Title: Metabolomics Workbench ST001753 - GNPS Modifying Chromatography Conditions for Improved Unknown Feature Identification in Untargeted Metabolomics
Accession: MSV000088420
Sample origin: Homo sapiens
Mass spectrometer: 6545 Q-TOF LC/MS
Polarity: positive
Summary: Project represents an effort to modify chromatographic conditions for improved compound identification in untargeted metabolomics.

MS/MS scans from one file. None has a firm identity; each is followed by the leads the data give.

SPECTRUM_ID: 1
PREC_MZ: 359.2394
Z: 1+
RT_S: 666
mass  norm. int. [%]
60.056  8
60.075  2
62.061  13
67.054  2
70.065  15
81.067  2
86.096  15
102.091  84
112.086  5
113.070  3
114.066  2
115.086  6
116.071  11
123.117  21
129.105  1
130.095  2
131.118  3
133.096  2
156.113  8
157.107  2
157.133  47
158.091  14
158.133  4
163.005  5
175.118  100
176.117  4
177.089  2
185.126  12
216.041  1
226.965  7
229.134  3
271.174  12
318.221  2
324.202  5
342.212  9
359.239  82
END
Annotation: [M+H]+ of C15H30N6O4; a weak lead is alanylisoleucylarginine, CCC(C)C(NC(=O)C(C)N)C(=O)NC(CCCN=C(N)N)C(=O)O or something close to it. (p = 0.50).
Chance of each structure for C15H30N6O4 [M+H]+: 0.18 alanylisoleucylarginine, CCC(C)C(NC(=O)C(C)N)C(=O)NC(CCCN=C(N)N)C(=O)O; 0.08 alanylleucylarginine, CC(C)CC(NC(=O)C(C)N)C(=O)NC(CCCN=C(N)N)C(=O)O; 0.74 something else
Fragment ions: 359.239 C15H31N6O4+ (precursor); 342.212 C15H28N5O4+ loss of NH3; 324.202 C15H26N5O3+ loss of H2O + NH3; 175.118 C6H15N4O2+; 158.091 C6H12N3O2+; 157.133 C8H17N2O+; 156.113 C7H14N3O+; 123.117 C9H15+; 116.071 C5H10NO2+; 115.086 C5H11N2O+; 112.086 C5H10N3+; 102.091 C5H12NO+; 86.096 C5H12N+; 70.065 C4H8N+; 62.061 C2H8NO+

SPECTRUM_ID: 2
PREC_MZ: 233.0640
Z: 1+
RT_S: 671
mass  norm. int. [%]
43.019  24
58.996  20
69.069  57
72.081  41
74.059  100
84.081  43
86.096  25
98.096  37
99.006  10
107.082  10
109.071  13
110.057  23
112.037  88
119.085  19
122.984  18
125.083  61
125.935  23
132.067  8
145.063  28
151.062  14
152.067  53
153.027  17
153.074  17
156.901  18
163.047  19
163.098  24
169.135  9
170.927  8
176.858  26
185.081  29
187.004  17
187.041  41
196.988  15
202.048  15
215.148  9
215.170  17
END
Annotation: Fragments with one fitting formula: 119.085 C9H11+, 74.059 C3H8NO+, 69.069 C5H9+. No formula scored well. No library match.

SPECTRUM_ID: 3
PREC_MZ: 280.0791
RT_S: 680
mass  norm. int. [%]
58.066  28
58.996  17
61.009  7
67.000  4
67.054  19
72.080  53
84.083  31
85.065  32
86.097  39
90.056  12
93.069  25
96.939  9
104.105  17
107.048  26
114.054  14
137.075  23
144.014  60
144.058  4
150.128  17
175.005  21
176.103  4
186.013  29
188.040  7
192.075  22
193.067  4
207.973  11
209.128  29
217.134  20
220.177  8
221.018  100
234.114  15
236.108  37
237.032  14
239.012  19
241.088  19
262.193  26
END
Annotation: Fragments with one fitting formula: 114.054 C5H8NO2+, 90.056 C3H8NO2+, 86.097 C5H12N+, 85.065 C5H9O+, 72.080 C4H10N+, 67.054 C5H7+, 58.066 C3H8N+. No formula scored well. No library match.

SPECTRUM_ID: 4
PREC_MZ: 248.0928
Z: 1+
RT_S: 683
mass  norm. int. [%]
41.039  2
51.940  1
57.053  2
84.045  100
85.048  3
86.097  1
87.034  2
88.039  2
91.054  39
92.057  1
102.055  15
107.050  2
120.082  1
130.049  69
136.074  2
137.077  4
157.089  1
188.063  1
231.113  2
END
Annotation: [M+H-H2O]+ of C13H15NO5; a weak lead is N-Phenylacetylglutamic acid, O=C(O)CCC(NC(=O)Cc1ccccc1)C(=O)O or something close to it. Likely class: Carboxylic acids and derivatives. (p = 0.61).
Chance of each structure for C13H15NO5 [M+H-H2O]+: 0.44 N-Phenylacetylglutamic acid, O=C(O)CCC(NC(=O)Cc1ccccc1)C(=O)O; 0.56 something else
Fragment ions: 130.049 C5H8NO3+; 102.055 C4H8NO2+; 91.054 C7H7+; 84.045 C4H6NO+

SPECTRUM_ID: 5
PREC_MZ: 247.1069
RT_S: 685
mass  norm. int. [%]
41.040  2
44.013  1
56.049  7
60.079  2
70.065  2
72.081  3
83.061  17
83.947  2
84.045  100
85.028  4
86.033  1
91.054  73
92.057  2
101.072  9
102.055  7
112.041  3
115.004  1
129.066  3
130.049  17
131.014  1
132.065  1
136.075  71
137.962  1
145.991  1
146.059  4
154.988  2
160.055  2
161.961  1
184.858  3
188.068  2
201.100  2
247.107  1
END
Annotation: Likely Phenylacetylglutamine, NC(=O)CCC(NC(=O)Cc1ccccc1)C(=O)O (C13H16N2O4, [M+H-H2O]+). Likely class: Carboxylic acids and derivatives. (p = 0.89).
Chance of each structure: 0.89 Phenylacetylglutamine, NC(=O)CCC(NC(=O)Cc1ccccc1)C(=O)O as [M+H-H2O]+; 0.07 Antineoplaston A10, O=C1CCC(NC(=O)Cc2ccccc2)C(=O)N1 as [M+H]+; 0.04 something else
Fragment ions: 247.107 C13H15N2O3+ (precursor); 146.059 C9H8NO+; 136.075 C8H10NO+ (*NC(=O)Cc1ccccc1); 130.049 C5H8NO3+ (*C(CCC(N)=O)C(=O)O); 102.055 C4H8NO2+; 91.054 C7H7+ benzyl/tropylium; 85.028 C4H5O2+; 84.045 C4H6NO+; 83.061 C4H7N2+; 56.049 C3H6N+

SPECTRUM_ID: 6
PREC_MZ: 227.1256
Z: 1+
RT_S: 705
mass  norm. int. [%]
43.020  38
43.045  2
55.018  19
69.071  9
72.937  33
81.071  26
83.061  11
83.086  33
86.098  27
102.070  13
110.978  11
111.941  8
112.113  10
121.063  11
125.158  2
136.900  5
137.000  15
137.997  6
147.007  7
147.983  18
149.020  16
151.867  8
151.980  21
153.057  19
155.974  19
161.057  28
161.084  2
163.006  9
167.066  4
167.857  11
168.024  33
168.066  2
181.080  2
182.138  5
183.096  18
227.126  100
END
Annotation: Fragments with one fitting formula: 83.086 C6H11+, 83.061 C4H7N2+, 69.071 C5H9+. No formula scored well. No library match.

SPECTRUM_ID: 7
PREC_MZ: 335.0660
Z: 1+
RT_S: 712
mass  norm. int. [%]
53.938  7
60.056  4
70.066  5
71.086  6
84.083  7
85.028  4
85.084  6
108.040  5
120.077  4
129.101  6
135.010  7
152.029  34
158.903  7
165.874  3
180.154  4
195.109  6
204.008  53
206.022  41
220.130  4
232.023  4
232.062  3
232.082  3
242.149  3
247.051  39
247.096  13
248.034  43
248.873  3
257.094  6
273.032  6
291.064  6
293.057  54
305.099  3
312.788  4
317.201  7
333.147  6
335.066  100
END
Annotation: [M+Na]+ of C13H16N2O5S; best candidate, uncertain: Acetaminophen mercapturate, CC(=O)Nc1ccc(O)c(SCC(NC(C)=O)C(=O)O)c1. (p = 0.69).
Chance of each structure for C13H16N2O5S [M+Na]+: 0.69 Acetaminophen mercapturate, CC(=O)Nc1ccc(O)c(SCC(NC(C)=O)C(=O)O)c1; 0.31 something else
Fragment ions: 335.066 C13H16N2NaO5S+ (precursor); 248.034 C10H11NNaO3S+ loss of C3H5NO2; 247.051 C10H12N2NaO2S+ loss of C3H4O3; 204.008 C8H7NNaO2S+; 152.029 C8H8OS+•; 135.010 C4H7O3S+; 129.101 C6H13N2O+; 120.077 C6H11NNa+; 85.028 C4H5O2+; 71.086 C5H11+; 70.066 C4H8N+

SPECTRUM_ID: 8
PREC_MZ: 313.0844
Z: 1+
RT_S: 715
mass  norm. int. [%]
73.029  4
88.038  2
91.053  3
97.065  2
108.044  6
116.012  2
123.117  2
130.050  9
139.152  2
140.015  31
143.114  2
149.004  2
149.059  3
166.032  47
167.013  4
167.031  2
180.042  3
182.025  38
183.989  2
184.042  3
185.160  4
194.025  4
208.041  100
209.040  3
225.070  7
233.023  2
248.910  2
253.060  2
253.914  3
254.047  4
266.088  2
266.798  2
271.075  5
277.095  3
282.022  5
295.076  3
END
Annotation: Likely Acetaminophen mercapturate, CC(=O)Nc1ccc(O)c(SCC(NC(C)=O)C(=O)O)c1 (C13H16N2O5S, [M+H]+). (p = 0.73).
Chance of each structure for C13H16N2O5S [M+H]+: 0.73 Acetaminophen mercapturate, CC(=O)Nc1ccc(O)c(SCC(NC(C)=O)C(=O)O)c1; 0.27 something else
Fragment ions: 271.075 C11H15N2O4S+ loss of C2H2O; 225.070 C10H13N2O2S+ loss of C3H4O3; 208.041 C10H10NO2S+; 194.025 C9H8NO2S+; 166.032 C8H8NOS+; 140.015 C6H6NOS+; 130.050 C5H8NO3+ (*CC(NC(C)=O)C(=O)O); 108.044 C6H6NO+; 73.029 C3H5O2+

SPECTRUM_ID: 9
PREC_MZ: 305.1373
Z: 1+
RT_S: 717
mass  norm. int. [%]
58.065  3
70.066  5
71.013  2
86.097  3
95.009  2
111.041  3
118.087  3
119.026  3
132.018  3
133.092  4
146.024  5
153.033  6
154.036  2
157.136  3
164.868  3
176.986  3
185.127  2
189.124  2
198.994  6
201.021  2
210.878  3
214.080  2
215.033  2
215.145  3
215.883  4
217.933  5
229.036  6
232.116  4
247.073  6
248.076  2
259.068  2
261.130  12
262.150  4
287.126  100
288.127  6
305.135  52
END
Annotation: Mass differences fit H2O to 287.126. Fragments with one fitting formula: 70.066 C4H8N+. No formula scored well. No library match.

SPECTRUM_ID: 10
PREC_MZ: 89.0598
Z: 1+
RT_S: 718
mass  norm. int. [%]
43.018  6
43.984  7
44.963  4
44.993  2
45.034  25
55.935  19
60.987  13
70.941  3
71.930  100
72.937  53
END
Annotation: C4H9O2+; most likely C4H8O2 as [M+H]+. No structure assigned. Much of the strong signal is not assigned to this ion.

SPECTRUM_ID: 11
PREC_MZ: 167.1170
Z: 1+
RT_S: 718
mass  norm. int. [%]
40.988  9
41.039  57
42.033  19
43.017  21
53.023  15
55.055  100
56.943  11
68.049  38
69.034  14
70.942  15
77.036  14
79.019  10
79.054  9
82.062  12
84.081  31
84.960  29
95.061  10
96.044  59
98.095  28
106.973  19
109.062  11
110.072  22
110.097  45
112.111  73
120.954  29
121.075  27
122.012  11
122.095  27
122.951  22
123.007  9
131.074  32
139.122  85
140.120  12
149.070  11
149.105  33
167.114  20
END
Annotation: Tentative composition C9H15N2O+. (p = 0.65).
Fragment ions: 139.122 C8H15N2+ loss of CO; 122.095 C8H12N+ loss of CH3NO; 121.075 C7H9N2+ loss of C2H6O; 112.111 C7H14N+ loss of C2HNO; 110.097 C7H12N+ loss of C2H3NO; 98.095 C6H12N+ loss of C3H3NO; 96.044 C5H6NO+ loss of C4H9N; 95.061 C5H7N2+ loss of C4H8O; 84.081 C5H10N+ loss of C4H5NO; 79.054 C6H7+ loss of C3H8N2O; 69.034 C4H5O+ loss of C5H10N2; 68.049 C4H6N+ loss of C5H9NO; 55.055 C4H7+; 43.017 C2H3O+; 42.033 C2H4N+; 41.039 C3H5+

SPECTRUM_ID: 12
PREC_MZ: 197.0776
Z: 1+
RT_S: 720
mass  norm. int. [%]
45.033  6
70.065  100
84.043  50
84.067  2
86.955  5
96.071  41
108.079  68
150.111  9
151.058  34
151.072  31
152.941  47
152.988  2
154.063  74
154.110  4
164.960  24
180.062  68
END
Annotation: Mass differences fit CH2O2 to 151.072. Fragments with one fitting formula: 45.033 C2H5O+. No formula scored well. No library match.

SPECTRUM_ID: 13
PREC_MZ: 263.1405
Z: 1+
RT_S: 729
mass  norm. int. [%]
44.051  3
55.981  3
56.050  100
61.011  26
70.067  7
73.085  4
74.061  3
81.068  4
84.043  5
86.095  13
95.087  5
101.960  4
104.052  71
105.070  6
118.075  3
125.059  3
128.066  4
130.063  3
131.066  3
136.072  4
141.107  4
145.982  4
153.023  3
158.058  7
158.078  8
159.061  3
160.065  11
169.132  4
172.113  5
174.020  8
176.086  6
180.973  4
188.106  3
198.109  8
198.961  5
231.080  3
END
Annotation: Fragments with one fitting formula: 105.070 C8H9+, 86.095 C5H12N+, 56.050 C3H6N+. No formula scored well. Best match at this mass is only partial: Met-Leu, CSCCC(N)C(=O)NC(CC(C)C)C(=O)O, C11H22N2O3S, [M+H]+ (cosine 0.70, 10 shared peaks).

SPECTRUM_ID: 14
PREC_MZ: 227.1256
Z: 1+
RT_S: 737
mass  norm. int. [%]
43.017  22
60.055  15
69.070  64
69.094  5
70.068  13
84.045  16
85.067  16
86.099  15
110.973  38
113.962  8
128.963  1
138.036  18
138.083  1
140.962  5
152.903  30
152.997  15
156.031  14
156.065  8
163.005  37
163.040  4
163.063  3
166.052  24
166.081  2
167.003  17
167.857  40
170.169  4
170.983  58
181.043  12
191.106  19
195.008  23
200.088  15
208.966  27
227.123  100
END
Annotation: Fragments with one fitting formula: 69.070 C5H9+, 43.017 C2H3O+. No formula scored well. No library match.

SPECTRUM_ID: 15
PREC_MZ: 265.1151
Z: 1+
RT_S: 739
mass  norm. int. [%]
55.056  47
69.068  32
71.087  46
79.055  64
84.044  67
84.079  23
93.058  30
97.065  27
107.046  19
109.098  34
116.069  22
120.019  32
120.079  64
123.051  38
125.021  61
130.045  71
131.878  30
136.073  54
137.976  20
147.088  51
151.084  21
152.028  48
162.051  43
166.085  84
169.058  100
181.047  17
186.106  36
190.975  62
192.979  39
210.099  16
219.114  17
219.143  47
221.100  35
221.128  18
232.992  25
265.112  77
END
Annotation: Mass differences fit C5H7NO3 to 136.073. Fragments with one fitting formula: 97.065 C6H9O+, 84.044 C4H6NO+, 79.055 C6H7+. No formula scored well. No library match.

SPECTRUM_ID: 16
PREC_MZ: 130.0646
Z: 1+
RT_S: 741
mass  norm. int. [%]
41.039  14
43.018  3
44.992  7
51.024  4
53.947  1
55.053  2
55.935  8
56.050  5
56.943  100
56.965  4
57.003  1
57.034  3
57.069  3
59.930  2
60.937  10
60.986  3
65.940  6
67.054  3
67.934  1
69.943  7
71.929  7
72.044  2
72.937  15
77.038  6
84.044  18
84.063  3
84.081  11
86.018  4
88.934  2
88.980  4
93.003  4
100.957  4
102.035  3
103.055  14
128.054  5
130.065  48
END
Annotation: Fragments with one fitting formula: 103.055 C8H7+, 41.039 C3H5+. No formula scored well. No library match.
